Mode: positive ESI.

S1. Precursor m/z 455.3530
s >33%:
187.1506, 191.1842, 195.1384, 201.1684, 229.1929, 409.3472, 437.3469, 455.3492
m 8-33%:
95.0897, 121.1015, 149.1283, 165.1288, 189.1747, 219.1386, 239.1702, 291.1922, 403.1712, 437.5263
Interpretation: Ion formula C30H47O3+; adduct and structure open. tR 5.6 min.

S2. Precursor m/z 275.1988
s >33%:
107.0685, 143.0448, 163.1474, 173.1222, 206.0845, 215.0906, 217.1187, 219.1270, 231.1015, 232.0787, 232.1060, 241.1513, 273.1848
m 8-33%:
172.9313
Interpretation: Best ion formula, uncertain: C16H28NaO2+. Another ion of the same compound would help confirm this. Some main peaks are unassigned, so the spectrum may be mixed. tR 4.3 min.

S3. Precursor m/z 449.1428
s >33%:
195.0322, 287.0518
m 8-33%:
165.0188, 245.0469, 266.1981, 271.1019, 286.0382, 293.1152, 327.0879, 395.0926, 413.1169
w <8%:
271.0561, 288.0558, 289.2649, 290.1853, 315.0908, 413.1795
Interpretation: Ion formula C22H25O10+; adduct and structure open. This scan alone may not settle the call. Some main peaks are unassigned, so the spectrum may be mixed. tR 3.0 min.

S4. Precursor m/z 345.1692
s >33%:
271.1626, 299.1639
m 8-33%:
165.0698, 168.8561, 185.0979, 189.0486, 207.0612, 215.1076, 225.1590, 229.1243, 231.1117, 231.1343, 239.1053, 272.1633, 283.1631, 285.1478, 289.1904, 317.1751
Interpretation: Ion formula C20H25O5+; adduct and structure open. tR 4.6 min.

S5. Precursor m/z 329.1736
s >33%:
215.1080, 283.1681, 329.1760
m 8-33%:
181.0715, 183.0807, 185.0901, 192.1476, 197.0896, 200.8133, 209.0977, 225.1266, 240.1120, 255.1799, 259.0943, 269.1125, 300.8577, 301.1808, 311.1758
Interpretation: Ion formula C20H25O4+; adduct and structure open. tR 4.6 min.

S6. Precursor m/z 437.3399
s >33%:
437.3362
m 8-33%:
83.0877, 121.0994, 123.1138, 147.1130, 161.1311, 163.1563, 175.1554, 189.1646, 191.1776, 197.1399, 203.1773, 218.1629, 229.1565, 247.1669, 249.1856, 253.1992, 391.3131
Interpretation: Best ion formula, uncertain: C30H45O2+. tR 5.7 min.

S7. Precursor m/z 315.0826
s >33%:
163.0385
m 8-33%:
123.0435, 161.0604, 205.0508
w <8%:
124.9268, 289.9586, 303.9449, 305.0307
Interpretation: No formula scored well. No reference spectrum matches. tR 3.8 min.

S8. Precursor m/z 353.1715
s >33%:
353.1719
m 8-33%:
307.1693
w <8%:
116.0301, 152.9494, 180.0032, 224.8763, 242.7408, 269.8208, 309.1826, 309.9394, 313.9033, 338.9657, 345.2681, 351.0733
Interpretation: Best ion formula, uncertain: C20H26NaO4+. This scan alone may not settle the call. tR 5.4 min.

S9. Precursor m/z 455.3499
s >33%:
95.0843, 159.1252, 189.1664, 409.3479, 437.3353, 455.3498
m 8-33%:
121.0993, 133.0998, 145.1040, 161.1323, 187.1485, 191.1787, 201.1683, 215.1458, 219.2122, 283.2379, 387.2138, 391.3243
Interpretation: Ion formula C30H47O3+; adduct and structure open. tR 5.3 min.

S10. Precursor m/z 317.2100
s >33%:
191.1075 [C12H15O2+], 215.1050 [C14H15O2+], 299.2027, 317.2104 [precursor]
m 8-33%:
193.0828, 203.1049 [C13H15O2+], 205.1214 [C13H17O2+], 217.1205 [C14H17O2+], 243.1371 [C16H19O2+ (loss of C4H10O)], 257.1528 [C17H21O2+ (loss of C3H8O)], 281.1879 [C20H25O+ (loss of 2 H2O)], 287.1994 [C19H27O2+ (loss of CH2O)]
w <8%:
95.0837, 165.0879, 185.0996, 213.0955, 231.1358 [C15H19O2+ (loss of C5H10O)], 239.1497
Interpretation: Best ion formula, uncertain: C20H29O3+. Estimated probability 0.80. tR 5.8 min.

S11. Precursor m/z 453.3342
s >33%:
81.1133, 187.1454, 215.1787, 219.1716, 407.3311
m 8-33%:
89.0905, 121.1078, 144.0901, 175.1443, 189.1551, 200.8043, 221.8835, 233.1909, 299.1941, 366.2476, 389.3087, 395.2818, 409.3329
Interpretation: Best ion formula, uncertain: C30H45O3+. This scan alone may not settle the call. Some main peaks are unassigned, so the spectrum may be mixed. tR 5.0 min.

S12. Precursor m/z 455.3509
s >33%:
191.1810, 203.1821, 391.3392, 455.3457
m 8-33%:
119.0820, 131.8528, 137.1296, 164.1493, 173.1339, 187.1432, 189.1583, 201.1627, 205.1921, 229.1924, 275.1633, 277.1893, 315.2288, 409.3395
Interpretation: No formula scored well. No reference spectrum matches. tR 5.5 min.

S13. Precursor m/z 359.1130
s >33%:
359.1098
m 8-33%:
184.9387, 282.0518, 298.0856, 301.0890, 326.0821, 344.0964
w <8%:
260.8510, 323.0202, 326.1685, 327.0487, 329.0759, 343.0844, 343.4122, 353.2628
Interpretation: Best ion formula, uncertain: C19H19O7+. tR 4.9 min.

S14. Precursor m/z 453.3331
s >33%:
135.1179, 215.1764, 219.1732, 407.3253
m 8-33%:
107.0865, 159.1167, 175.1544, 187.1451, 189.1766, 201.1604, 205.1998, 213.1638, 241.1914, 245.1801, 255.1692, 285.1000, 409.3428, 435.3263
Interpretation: Precursor loses CO2 to 409.3428, CH2O2 to 407.3253. Low-mass fragments fit 159.1167 C12H15+. No formula scored well. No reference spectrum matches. tR 5.2 min.

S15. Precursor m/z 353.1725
s >33%:
353.1717 [precursor]
m 8-33%:
307.1648 [C19H24NaO2+ (loss of CH2O2)]
w <8%:
73.9303, 201.1684, 291.7320, 296.8920, 309.1731, 310.0792, 346.9877, 350.2839
Interpretation: Best ion formula, uncertain: C20H26NaO4+. This scan alone may not settle the call. Estimated probability 0.68. tR 5.5 min.

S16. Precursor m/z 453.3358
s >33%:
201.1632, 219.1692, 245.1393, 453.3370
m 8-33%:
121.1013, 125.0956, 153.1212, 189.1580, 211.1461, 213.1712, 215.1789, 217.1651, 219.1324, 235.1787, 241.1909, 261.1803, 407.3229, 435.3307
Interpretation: Ion formula C30H45O3+; adduct and structure open. This scan alone may not settle the call. Some main peaks are unassigned, so the spectrum may be mixed. tR 5.2 min.

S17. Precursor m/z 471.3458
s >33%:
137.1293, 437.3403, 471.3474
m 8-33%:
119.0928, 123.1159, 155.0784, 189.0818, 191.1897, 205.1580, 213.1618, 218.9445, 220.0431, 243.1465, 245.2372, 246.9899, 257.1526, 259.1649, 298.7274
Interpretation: Best ion formula, uncertain: C30H47O4+. This scan alone may not settle the call. tR 5.5 min.

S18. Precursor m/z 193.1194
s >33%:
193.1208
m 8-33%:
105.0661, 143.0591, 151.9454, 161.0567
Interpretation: Best ion formula, uncertain: C10H18NaO2+. tR 2.9 min.

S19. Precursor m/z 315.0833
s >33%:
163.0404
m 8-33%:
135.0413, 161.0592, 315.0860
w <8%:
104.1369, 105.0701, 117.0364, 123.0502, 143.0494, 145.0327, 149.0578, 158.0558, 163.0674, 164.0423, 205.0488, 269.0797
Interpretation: Best ion formula, uncertain: C17H15O6+. This scan alone may not settle the call. tR 3.8 min.

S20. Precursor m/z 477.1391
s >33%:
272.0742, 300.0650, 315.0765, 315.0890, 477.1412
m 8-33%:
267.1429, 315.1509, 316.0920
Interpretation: Ion formula C23H25O11+; adduct and structure open. tR 3.7 min.

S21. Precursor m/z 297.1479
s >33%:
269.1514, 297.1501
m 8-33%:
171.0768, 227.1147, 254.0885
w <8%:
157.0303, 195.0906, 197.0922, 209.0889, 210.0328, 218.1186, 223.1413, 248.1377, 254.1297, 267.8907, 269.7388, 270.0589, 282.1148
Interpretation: Best ion formula, uncertain: C19H21O3+. This scan alone may not settle the call. tR 5.3 min.

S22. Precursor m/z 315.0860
s >33%:
300.0623 [C16H12O6+•], 315.0856 [precursor]
m 8-33%:
272.0672 [C15H12O5+•]
w <8%:
149.0528, 164.0804, 168.0047, 205.1463, 211.0336, 227.0723, 227.1082, 257.0407, 269.0404, 273.0726, 285.0372 [C15H9O6+ (loss of C2H6)], 300.0995, 301.0542, 302.8367
Interpretation: Best ion formula, uncertain: C17H15O6+. This scan alone may not settle the call. Estimated probability 0.78. tR 4.8 min.

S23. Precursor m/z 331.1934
s >33%:
285.1858 [C19H25O2+ (loss of CH2O2)], 331.1915 [precursor]
m 8-33%:
215.1065 [C14H15O2+], 225.1262 [C16H17O+], 243.1365 [C16H19O2+ (loss of C4H8O2)], 267.1746 [C19H23O+ (loss of CH2O2 + H2O)], 303.1952 [C19H27O3+ (loss of CO)]
w <8%:
173.0597 [C11H9O2+], 191.1059 [C12H15O2+], 197.0958 [C14H13O+], 203.1045, 205.1198, 217.1221, 229.1224 [C15H17O2+], 245.1530, 275.1256, 289.1422 [C17H21O4+ (loss of C3H6)], 313.1794 [C20H25O3+ (loss of H2O)]
Interpretation: [M+H]+ of C20H26O4; a weak lead is Carnosol, CC(C)c1cc2c(c(O)c1O)C13CCCC(C)(C)C1CC2OC3=O or something close to it. Class: Prenol lipids. Estimated probability 0.59. tR 5.5 min.
Chance of each structure for C20H26O4 [M+H]+: Carnosol, CC(C)c1cc2c(c(O)c1O)C13CCCC(C)(C)C1CC2OC3=O 0.27; CC(C)c1cc(O)c2c(c1O)C1CC3C(C)(C)CCCC23C(=O)O1 0.06; CC(C)c1cc2c(c(O)c1O)C1C3CCC(C)(C)C1CC2OC3=O 0.05; CC(C)c1cc2c(c(O)c1O)C1(C(=O)O)CCCC3(C)CC31CC2 0.04; other 0.58

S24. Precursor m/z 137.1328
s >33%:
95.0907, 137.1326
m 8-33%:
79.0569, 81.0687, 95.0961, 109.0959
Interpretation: Ion formula C10H17+; adduct and structure open. tR 4.5 min.

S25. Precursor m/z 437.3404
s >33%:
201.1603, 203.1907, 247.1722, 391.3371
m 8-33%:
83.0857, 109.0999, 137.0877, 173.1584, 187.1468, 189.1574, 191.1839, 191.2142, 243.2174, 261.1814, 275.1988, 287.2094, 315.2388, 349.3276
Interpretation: Low-mass fragments fit 83.0857 C6H11+. No formula scored well. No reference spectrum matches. tR 5.6 min.

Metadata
Species: Rosmarinus officinalis
MS platform: Maxis II qTOF
Material: stem
Setting: plant zone 1
Method: Maxis II qTOF
Title: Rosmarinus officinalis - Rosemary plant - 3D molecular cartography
